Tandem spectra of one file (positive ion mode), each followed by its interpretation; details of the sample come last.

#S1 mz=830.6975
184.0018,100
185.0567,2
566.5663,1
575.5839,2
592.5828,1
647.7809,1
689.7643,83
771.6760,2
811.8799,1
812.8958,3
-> Ion formula probably C48H97NO7P+. This scan alone may not settle the call. Elutes at 66.9 min.

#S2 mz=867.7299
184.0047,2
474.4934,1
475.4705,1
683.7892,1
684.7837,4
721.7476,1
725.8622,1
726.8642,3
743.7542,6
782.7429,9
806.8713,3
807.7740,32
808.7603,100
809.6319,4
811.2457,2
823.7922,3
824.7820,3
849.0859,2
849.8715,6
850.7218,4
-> Ion formula probably C51H99N2O8+. Another ion of the same compound would help confirm this. Much of the strong signal is not assigned to this ion. Elutes at 67.0 min.

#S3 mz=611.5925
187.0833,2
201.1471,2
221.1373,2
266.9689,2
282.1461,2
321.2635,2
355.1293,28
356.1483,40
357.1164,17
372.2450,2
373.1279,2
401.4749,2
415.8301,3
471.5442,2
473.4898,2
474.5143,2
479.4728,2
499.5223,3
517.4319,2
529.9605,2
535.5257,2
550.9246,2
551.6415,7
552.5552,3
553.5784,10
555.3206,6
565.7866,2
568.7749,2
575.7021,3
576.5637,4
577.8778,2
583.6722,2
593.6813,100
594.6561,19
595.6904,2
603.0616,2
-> Ion formula probably C39H79O4+. This scan alone may not settle the call. Elutes at 67.0 min.

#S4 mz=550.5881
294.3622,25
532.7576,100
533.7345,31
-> Composition C37H76NO+; not identified further. This scan alone may not settle the call. Elutes at 66.8 min.

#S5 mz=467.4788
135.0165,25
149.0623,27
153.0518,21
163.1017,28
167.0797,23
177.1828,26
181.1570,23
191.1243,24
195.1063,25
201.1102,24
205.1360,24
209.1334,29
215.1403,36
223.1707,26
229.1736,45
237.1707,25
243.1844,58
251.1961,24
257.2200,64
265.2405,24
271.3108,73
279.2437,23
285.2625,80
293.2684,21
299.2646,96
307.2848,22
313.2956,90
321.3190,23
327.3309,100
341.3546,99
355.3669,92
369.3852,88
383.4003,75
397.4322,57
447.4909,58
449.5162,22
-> Ion formula probably C31H63O2+. This scan alone may not settle the call. Much of the strong signal is not assigned to this ion. Elutes at 66.8 min.

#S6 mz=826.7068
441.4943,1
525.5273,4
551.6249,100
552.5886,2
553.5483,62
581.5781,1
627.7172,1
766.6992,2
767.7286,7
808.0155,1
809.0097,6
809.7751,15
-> Composition C49H96NO8+; not identified further. This scan alone may not settle the call. Elutes at 67.0 min.

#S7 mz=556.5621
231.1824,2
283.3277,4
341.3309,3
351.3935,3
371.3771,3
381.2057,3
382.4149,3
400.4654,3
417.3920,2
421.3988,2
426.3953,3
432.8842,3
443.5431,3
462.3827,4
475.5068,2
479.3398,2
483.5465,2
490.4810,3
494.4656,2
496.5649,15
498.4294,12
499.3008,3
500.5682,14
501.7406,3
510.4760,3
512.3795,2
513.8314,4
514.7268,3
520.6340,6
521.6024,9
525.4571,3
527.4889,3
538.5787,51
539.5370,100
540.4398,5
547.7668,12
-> Ion formula probably C35H74NO3+. Elutes at 66.8 min.

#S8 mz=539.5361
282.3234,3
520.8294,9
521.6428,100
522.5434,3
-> Composition C35H71O3+; not identified further. This scan alone may not settle the call. Elutes at 66.8 min.

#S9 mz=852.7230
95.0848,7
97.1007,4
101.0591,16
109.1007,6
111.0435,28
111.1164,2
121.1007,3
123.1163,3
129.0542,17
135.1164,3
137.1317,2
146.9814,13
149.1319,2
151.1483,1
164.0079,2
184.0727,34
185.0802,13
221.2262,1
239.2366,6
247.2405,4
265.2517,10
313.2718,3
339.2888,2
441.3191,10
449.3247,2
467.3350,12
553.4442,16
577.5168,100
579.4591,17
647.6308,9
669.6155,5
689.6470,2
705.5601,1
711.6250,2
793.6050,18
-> Small ions: 129.0542 C6H9O3+, 111.0435 C6H7O2+, 109.1007 C8H13+, 101.0591 C5H9O2+, 95.0848 C7H11+. Elutes at 67.1 min.

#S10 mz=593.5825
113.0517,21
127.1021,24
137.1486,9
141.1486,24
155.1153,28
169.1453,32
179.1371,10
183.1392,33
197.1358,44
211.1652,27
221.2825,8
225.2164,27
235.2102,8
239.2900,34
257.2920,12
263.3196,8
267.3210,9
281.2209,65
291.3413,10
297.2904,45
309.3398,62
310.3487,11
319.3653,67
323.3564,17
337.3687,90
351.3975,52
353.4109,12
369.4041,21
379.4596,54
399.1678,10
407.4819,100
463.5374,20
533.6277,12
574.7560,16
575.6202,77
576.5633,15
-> Ion formula probably C39H77O3+. This scan alone may not settle the call. Elutes at 67.0 min.

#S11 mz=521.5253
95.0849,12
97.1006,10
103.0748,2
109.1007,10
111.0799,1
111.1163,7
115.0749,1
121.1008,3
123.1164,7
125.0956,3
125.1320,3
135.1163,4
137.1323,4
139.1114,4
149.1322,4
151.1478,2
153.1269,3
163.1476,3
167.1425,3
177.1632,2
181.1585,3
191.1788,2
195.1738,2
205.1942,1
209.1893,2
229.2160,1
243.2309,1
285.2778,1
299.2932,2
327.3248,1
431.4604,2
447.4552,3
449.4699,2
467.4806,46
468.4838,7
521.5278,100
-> Likely inorganic or metal-containing ion. This scan alone may not settle the call. Elutes at 66.8 min.

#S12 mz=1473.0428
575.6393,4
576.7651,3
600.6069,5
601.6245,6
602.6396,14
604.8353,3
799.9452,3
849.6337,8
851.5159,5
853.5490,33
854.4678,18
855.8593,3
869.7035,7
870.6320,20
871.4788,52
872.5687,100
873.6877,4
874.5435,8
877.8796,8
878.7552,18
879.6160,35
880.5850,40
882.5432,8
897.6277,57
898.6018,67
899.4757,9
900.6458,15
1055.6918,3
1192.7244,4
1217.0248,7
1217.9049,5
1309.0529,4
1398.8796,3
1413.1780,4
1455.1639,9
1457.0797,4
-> Ion formula probably C81H152NO17P2+. Much of the strong signal is not assigned to this ion. Elutes at 67.1 min.

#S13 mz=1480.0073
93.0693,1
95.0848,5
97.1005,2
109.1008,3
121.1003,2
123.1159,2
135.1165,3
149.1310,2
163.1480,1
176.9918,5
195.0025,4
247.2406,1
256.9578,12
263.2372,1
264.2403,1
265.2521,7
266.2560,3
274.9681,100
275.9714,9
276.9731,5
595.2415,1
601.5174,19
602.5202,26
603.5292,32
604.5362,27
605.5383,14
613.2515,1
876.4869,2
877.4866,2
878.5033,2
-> Ion formula probably C81H148NaO17P2+. What was isolated is the M+2 isotope of that ion. Elutes at 66.9 min.

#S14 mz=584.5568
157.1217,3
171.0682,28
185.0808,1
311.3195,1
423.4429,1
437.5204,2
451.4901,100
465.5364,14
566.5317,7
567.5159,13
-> Ion formula probably C36H74NO4+. This scan alone may not settle the call. Elutes at 67.0 min.

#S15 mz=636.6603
97.1007,2
111.1164,2
268.2991,100 <C18H38N+>
269.3024,3
286.3097,17 <C18H40NO+>
296.3303,2
368.3877,32 <C24H50NO+>
369.3907,1
618.6526,56 <C42H84NO+ (H2O lost)>
619.6560,4
636.6629,2 <C42H86NO2+ (precursor)>
-> [M+H]+ of C42H85NO2; a weak lead is N-[(2S,3R)-3-hydroxyoctadecan-2-yl]tetracosanamide, CCCCCCCCCCCCCCCCCCCCCCCC(=O)NC(C)C(O)CCCCCCCCCCCCCCC or something close to it. Elutes at 67.1 min.
Candidates for C42H85NO2 [M+H]+, with the chance of each: N-[(2S,3R)-3-hydroxyoctadecan-2-yl]tetracosanamide, CCCCCCCCCCCCCCCCCCCCCCCC(=O)NC(C)C(O)CCCCCCCCCCCCCCC 0.53 | N-(1-hydroxyoctadecan-2-yl)tetracosanamide, CCCCCCCCCCCCCCCCCCCCCCCC(=O)NC(CO)CCCCCCCCCCCCCCCC 0.05 | none of these 0.42

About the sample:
Organism or sample type: Homo sapiens
Instrument: LTQ Orbitrap Velos
Preparation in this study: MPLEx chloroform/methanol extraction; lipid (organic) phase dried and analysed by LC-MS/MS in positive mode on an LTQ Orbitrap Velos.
Time: 7 hours
Treatment: MERS-CoV expressing RFP infection
Material: Calu-3 2B4 cells
Method: lipidomics, positive mode
Dataset: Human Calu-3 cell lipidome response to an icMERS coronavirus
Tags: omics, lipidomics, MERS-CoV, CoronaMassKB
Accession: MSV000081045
